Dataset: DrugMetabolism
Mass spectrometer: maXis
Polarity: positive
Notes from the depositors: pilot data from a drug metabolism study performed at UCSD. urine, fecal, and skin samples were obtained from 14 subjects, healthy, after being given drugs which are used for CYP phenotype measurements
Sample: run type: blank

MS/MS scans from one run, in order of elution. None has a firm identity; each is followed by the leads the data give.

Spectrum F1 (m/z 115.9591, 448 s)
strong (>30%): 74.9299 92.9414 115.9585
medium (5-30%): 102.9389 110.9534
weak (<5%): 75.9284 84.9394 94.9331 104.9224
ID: Likely inorganic or metal-containing ion.

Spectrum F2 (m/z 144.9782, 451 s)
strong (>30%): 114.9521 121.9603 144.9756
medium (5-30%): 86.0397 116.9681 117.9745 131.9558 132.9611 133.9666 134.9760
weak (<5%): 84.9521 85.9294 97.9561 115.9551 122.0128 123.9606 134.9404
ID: Likely inorganic or metal-containing ion. This scan alone may not settle the call.

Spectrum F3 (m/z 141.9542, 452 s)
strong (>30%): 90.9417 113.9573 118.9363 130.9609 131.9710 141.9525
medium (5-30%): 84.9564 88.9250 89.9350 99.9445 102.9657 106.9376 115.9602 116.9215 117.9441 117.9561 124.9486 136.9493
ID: Likely inorganic or metal-containing ion.
